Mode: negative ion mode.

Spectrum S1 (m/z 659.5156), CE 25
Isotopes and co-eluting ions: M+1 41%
vs [>50%]: 659.516 [precursor]
s [15-50%]: 168.043 [C4H11NO4P-]
m [4-15%]: 78.958
Call: Likely formula C36H73N2O6P ([M-H]-, ion C36H72N2O6P-). Class: Sphingolipids. Observed at 7.8 min.

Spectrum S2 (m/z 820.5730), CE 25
vs [>50%]: 281.250 [C18H33O2-]
s [15-50%]: 282.253	327.235 [C22H31O2-]	328.238	760.554 [C41H79NO9P- (loss of C2H4O2)]
m [4-15%]: 271.228 [C16H31O3-]	152.996 [C3H6O5P-]	283.243 [C21H31-]	284.248
Call: A weak lead: PC 34:1;O, C42H82NO9P, [M+HCOO]-. The spectrum may be mixed. Observed at 7.8 min.

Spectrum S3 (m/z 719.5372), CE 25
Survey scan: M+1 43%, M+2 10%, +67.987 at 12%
vs [>50%]: 659.516 [C36H72N2O6P- (loss of C2H4O2)]
s [15-50%]: 168.043 [C4H11NO4P-]
m [4-15%]: 78.958
Call: Likely the lipid SM 32:1;O2 (C37H75N2O6P, [M+HCOO]-). Observed at 7.9 min.

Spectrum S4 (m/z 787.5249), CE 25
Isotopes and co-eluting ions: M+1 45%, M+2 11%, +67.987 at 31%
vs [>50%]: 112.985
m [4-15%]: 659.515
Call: Tentative composition C39H77N2NaO10P-. This ion alone may not settle the call. Observed at 7.9 min.

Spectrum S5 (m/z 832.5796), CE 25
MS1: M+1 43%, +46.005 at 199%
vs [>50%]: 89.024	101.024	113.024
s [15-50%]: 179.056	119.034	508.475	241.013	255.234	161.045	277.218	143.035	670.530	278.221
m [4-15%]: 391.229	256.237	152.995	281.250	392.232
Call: Tentative composition C44H82NO13-. Observed at 7.9 min.

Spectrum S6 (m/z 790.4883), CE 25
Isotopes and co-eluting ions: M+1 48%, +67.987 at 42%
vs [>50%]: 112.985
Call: The ion is C38H74NNaO12P-. This ion alone may not settle the call. Observed at 7.9 min.

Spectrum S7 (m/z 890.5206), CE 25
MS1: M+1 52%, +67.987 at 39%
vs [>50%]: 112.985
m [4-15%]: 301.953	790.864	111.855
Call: Tentative composition C46H78NNaO12P-. This ion alone may not settle the call. Observed at 7.9 min.

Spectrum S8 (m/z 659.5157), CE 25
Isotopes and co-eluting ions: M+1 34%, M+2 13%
vs [>50%]: 659.516 [precursor]
s [15-50%]: 168.043 [C4H11NO4P-]
m [4-15%]: 78.958
Call: The ion is C36H72N2O6P-. A better scan would help confirm this. Observed at 8.0 min.

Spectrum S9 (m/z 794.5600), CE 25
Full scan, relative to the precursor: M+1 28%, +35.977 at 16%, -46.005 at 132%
vs [>50%]: 271.229 [C16H31O3-]	734.534
s [15-50%]: 255.234 [C16H31O2-]	327.232 [C15H36O5P-]
m [4-15%]: 283.245 [C21H31-]	480.311 [C23H47NO7P-]	244.756	281.249 [C18H33O2-]	129.859	224.836	118.122	327.186
Call: Tentative composition C41H81NO11P-. Observed at 8.0 min.

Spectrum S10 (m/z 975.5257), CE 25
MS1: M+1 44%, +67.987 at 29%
vs [>50%]: 907.538 [C49H80O13P- (loss of CHNaO2)]
s [15-50%]: 241.012	281.249 [C18H33O2-]
m [4-15%]: 579.296	223.002	327.235	417.245 [C28H33O3-]	275.873	157.820
Call: A weak lead: PI 40:7, C49H81O13P, [M-H+HCOONa]-. This ion alone may not settle the call. Observed at 8.0 min.

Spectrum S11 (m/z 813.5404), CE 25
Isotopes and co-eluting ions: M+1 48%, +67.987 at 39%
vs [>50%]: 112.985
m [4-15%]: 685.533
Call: The ion is C41H79N2NaO10P-. This ion alone may not settle the call. Observed at 8.0 min.

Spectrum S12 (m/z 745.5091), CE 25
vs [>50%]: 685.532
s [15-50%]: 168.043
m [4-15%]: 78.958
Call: Ranked ion formulas (unconfirmed): C39H75N2O7P2-, score 0.12. The spectrum may be mixed. Observed at 8.0 min.

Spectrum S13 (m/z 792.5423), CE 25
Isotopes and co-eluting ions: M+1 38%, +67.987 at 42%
vs [>50%]: 271.229 [C16H31O3-]	253.218 [C16H29O2-]
s [15-50%]: 243.197 [C14H27O3-]	732.517
m [4-15%]: 112.985	281.251	269.213 [C16H29O3-]	686.540	271.259	255.233	296.751	140.062	89.024 [C3H5O3-]	103.923
Call: Likely formula C40H78NO9P ([M+HCOO]-, ion C41H79NO11P-). Class: Glycerophospholipids. Observed at 8.0 min.

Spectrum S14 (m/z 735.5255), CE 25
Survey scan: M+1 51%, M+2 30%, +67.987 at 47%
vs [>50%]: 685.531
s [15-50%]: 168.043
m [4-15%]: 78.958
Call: Tentative composition C39H77ClN2O6P-. Observed at 8.0 min.

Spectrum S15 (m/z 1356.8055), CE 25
vs [>50%]: 290.089 [C11H16NO8-]	87.008
s [15-50%]: 1356.804 [precursor]
m [4-15%]: 101.024	89.024 [C3H5O3-]	100.039	142.051 [C6H8NO3-]	119.035 [C4H7O4-]	368.871	143.034	262.094 [C10H16NO7-]	1130.394	83.013	1339.456	605.124	113.024 [C5H5O3-]	958.177	150.056 [C8H8NO2-]
Call: Tentative composition C65H118N3O26-. Observed at 8.0 min.

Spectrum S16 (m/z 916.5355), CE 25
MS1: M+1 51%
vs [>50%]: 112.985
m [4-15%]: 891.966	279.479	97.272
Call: Tentative composition C48H80NNaO12P-. This ion alone may not settle the call. Observed at 8.1 min.

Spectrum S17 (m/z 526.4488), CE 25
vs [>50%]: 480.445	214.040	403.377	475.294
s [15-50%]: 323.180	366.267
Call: Tentative composition C31H60NO5-. Some main peaks are unassigned, so the spectrum may be mixed. Observed at 8.1 min.

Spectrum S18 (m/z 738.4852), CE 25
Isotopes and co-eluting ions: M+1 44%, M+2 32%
vs [>50%]: 253.218 [C16H29O2-]	227.202 [C14H27O2-]
s [15-50%]: 688.496	303.235 [C20H31O2-]	277.218 [C18H29O2-]
m [4-15%]: 686.537	452.283	301.946	279.234 [C18H31O2-]	253.188	255.234 [C16H31O2-]
Call: Likely formula C38H74NO8P ([M+Cl]-, ion C38H74ClNO8P-). Class: Glycerophospholipids. Observed at 8.1 min.

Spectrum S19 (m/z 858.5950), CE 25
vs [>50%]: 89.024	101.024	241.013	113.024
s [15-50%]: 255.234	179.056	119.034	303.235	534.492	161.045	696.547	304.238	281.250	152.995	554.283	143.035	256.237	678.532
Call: Tentative composition C46H84NO13-. The spectrum may be mixed. Observed at 8.1 min.

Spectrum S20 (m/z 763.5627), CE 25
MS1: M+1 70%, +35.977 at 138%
vs [>50%]: 703.542 [C38H76N2O7P- (loss of C2H4O2)]
s [15-50%]: 168.043 [C4H11NO4P-]
m [4-15%]: 78.958	301.901	358.271	293.017	516.740	94.001
Call: Likely formula C39H79N2O7P ([M+HCOO]-, ion C40H80N2O9P-). Observed at 8.1 min.

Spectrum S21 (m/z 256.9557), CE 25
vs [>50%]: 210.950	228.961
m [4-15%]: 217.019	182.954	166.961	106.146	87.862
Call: Likely inorganic or metal-containing ion. Observed at 8.2 min.

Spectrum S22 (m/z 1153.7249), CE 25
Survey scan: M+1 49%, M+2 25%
vs [>50%]: 290.089 [C11H16NO8-]
s [15-50%]: 87.008	1153.722 [precursor]
m [4-15%]: 142.051 [C6H8NO3-]	415.806	83.014 [C4H3O2-]	100.943	723.218	279.294
Call: [M-H]- of C57H106N2O21; a weak lead is GM3 d20:0/14:0, CCCCCCCCCCCCCCCCCC(O)C(COC1OC(CO)C(OC2OC(CO)C(O)C(OC3(C(=O)O)CC(O)C(NC(C)=O)C(C(O)C(O)CO)O3)C2O)C(O)C1O)NC(=O)CCCCCCCCCCCCC or something close to it. Observed at 8.2 min.
Structure candidates for C57H106N2O21 [M-H]-, most likely first: 0.26 GM3 d18:0/16:0, CCCCCCCCCCCCCCCC(=O)NC(COC1OC(CO)C(OC2OC(CO)C(O)C(OC3(C(=O)O)CC(O)C(NC(C)=O)C(C(O)C(O)CO)O3)C2O)C(O)C1O)C(O)CCCCCCCCCCCCCCC | 0.16 GM3 d20:0/14:0, CCCCCCCCCCCCCCCCCC(O)C(COC1OC(CO)C(OC2OC(CO)C(O)C(OC3(C(=O)O)CC(O)C(NC(C)=O)C(C(O)C(O)CO)O3)C2O)C(O)C1O)NC(=O)CCCCCCCCCCCCC | 0.05 CCCCCCCCCCCCCCCCCCC(=O)NC(COC1OC(CO)C(OC2OC(CO)C(O)C(OC3(C(=O)O)CC(O)C(NC(C)=O)C(C(O)C(O)CO)O3)C2O)C(O)C1O)C(O)CCCCCCCCCCCC | 0.53 other

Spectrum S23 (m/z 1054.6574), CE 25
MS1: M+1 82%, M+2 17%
vs [>50%]: 1008.648 [C51H94NO18- (loss of CH2O2)]	179.056 [C6H11O6-]	89.024	161.045 [C6H9O5-]
s [15-50%]: 101.024	221.067 [C8H13O7-]	684.544 [C39H74NO8-]	143.035 [C6H7O4-]	301.948	113.024 [C5H5O3-]	119.035 [C4H7O4-]
m [4-15%]: 911.727	697.614 [C46H81O4-]	145.914
Call: [M+HCOO]- of C51H95NO18; a weak lead is iGb3Cer d18:1/15:0, CCCCCCCCCCCCCC=CC(O)C(COC1OC(CO)C(OC2OC(CO)C(O)C(OC3OC(CO)C(O)C(O)C3O)C2O)C(O)C1O)NC(=O)CCCCCCCCCCCCCC or something close to it. Class: Sphingolipids. Observed at 8.3 min.
Structure candidates for C51H95NO18 [M+HCOO]-, most likely first: 0.09 CCCCCCCCCCCCCC=CC(O)C(COC1OC(CO)C(OC2OC(CO)C(OC3OC(CO)C(O)C(O)C3O)C(O)C2O)C(O)C1O)NC(=O)CCCCCCCCCCCCCC | 0.03 CCCCCCCCCCCCCCCC=CC(O)C(COC1OC(CO)C(OC2OC(CO)C(OC3OC(CO)C(O)C(O)C3O)C(O)C2O)C(O)C1O)NC(=O)CCCCCCCCCCCC | 0.03 iGb3Cer d18:1/15:0, CCCCCCCCCCCCCC=CC(O)C(COC1OC(CO)C(OC2OC(CO)C(O)C(OC3OC(CO)C(O)C(O)C3O)C2O)C(O)C1O)NC(=O)CCCCCCCCCCCCCC | 0.85 other

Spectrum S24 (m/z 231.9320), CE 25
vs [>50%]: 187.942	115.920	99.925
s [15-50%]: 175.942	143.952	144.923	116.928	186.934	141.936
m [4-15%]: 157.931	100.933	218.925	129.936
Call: Likely inorganic or metal-containing ion. Observed at 8.3 min.

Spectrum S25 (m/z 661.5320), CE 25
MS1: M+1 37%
vs [>50%]: 661.532 [precursor]
s [15-50%]: 168.043 [C4H11NO4P-]
m [4-15%]: 78.958
Call: A weak lead: SM 31:0;O2, C36H75N2O6P, [M-H]-. Observed at 8.3 min.

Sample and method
Organism: Homo sapiens
Mass spectrometer: ABI Sciex 6600 TripleTOF
Run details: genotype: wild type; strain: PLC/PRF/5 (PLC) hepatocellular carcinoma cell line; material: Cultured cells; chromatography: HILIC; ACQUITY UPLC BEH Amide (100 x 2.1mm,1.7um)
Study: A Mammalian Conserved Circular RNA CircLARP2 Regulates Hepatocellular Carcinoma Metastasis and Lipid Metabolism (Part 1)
